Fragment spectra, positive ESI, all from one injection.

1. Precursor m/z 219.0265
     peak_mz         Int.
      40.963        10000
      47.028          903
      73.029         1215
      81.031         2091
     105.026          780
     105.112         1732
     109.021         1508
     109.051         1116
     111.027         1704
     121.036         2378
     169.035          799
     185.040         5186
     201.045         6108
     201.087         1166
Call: By mass alone: 73.029 C3H5O2+. No formula scored well. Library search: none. Elutes at 219 s.

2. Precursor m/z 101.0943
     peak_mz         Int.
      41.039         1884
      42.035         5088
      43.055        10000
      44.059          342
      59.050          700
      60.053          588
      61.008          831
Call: By mass alone: 43.055 C3H7+, 41.039 C3H5+. No formula scored well. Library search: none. Elutes at 881 s.

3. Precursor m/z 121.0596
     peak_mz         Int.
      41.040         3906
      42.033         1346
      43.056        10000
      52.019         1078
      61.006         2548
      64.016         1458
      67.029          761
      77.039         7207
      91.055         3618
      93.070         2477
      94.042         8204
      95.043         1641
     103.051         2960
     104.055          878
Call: By mass alone: 42.033 C2H4N+. No formula scored well. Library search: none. Elutes at 1190 s.

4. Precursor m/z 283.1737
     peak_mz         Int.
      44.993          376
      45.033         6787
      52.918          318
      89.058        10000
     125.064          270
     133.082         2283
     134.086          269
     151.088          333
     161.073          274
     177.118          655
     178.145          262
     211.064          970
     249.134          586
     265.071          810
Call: By mass alone: 89.058 C4H9O2+, 45.033 C2H5O+. Tentative formulas, best first: C12H27O7+ (41% of fragment height). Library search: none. Elutes at 1200 s.

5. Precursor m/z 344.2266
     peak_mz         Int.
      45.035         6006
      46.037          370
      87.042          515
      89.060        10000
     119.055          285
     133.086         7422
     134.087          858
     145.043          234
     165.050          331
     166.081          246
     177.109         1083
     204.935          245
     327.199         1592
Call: Neutral losses: NH3 to 327.199. By mass alone: 133.086 C6H13O3+, 89.060 C4H9O2+. No formula scored well. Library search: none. Elutes at 1232 s.

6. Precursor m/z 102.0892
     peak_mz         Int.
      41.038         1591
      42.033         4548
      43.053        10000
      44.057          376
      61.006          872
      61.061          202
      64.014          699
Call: By mass alone: 42.033 C2H4N+, 41.038 C3H5+. No formula scored well. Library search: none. Elutes at 1619 s.

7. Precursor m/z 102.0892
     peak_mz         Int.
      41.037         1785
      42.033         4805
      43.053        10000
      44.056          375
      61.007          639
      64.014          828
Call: By mass alone: 43.053 C3H7+, 42.033 C2H4N+. No formula scored well. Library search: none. Elutes at 1675 s.

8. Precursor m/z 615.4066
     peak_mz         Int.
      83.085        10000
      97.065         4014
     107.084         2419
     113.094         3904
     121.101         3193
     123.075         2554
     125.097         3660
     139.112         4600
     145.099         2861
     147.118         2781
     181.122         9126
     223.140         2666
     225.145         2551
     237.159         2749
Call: By mass alone: 139.112 C9H15O+, 121.101 C9H13+, 83.085 C6H11+. No formula scored well. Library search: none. Elutes at 2036 s.

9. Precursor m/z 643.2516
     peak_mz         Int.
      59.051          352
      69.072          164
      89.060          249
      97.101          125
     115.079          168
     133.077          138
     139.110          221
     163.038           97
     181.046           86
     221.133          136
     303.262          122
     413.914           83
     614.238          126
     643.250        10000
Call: By mass alone: 97.101 C7H13+, 89.060 C4H9O2+. No formula scored well. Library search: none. Elutes at 2219 s.

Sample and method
Species: Fraxinus excelsior
Instrument: 6520 Q-TOF LC/MS (Agilent)
Extract: 80% methanol
Health: high susceptibility to ash dieback
Genotype: tree genotype I
Material: leaf
Study: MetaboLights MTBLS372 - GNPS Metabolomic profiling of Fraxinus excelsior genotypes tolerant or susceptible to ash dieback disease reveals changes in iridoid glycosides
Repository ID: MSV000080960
